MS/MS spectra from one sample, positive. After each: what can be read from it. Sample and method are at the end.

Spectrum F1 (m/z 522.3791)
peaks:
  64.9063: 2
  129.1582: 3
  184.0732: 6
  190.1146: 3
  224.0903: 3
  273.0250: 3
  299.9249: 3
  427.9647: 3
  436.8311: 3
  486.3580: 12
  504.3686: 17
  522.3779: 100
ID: Mass differences fit H2O to 504.3686, 2 H2O to 486.3580. tR 6.8 min.

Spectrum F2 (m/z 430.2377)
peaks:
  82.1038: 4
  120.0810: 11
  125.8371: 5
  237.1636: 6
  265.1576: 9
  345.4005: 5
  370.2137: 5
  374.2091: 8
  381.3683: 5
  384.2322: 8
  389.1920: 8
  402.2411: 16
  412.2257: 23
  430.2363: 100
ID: Ion formula probably C28H32NO3+. tR 7.0 min.
Fragment ions: 120.0810 C8H10N+; 237.1636 C18H21+; 265.1576 C19H21O+; 374.2091 C25H28NO2+ (loss of C3H4O); 384.2322 C27H30NO+ (loss of CH2O2); 402.2411 C27H32NO2+ (loss of CO); 412.2257 C28H30NO2+ (loss of H2O); 430.2363 C28H32NO3+ precursor

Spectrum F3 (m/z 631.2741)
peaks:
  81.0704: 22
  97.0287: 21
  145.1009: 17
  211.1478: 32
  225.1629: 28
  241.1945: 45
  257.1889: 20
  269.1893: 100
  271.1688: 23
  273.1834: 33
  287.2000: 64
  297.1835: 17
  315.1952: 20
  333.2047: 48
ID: Likely formula C33H42O12 ([M+H]+, ion C33H43O12+). tR 7.0 min.
Fragment ions: 81.0704 C6H9+; 97.0287 C5H5O2+; 145.1009 C11H13+; 211.1478 C16H19+; 225.1629 C17H21+; 241.1945 C18H25+; 257.1889 C18H25O+; 269.1893 C19H25O+; 271.1688 C18H23O2+; 273.1834 C18H25O2+; 287.2000 C19H27O2+; 297.1835 C20H25O2+; 315.1952 C20H27O3+; 333.2047 C20H29O4+

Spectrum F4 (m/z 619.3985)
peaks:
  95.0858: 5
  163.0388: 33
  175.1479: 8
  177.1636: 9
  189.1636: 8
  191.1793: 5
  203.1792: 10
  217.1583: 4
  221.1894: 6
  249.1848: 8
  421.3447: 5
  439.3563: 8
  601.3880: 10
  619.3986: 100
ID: [M+H]+ of C39H54O6; a weak lead is 3beta-O-cis-caffeoylbetulinic acid, C=C(C)C1CCC2(C(=O)O)CCC3(C)C(CCC4C5(C)CCC(OC(=O)C=Cc6ccc(O)c(O)c6)C(C)(C)C5CCC43C)C12 or something close to it. tR 7.5 min.
Possible structures for C39H54O6 [M+H]+ (probability): 3beta-O-cis-caffeoylbetulinic acid, C=C(C)C1CCC2(C(=O)O)CCC3(C)C(CCC4C5(C)CCC(OC(=O)C=Cc6ccc(O)c(O)c6)C(C)(C)C5CCC43C)C12, p=29%; none of these, p=71%
Fragment ions: 95.0858 C7H11+; 163.0388 C9H7O3+; 175.1479 C13H19+; 177.1636 C13H21+; 189.1636 C14H21+; 191.1793 C14H23+; 203.1792 C15H23+; 217.1583 C15H21O+; 221.1894 C15H25O+; 249.1848 C16H25O2+; 421.3447 C30H45O+; 439.3563 C30H47O2+; 601.3880 C39H53O5+ (loss of H2O); 619.3986 C39H55O6+ precursor

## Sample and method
Species: Wollemia nobilis
Mass spectrometer: Orbitrap Fusion
Study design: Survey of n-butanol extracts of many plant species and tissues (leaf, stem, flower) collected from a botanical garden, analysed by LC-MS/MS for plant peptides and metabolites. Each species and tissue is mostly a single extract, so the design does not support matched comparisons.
Material: stem
Setting: botanical garden, adult live plants
Dataset: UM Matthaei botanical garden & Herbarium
Tags: Plant peptides
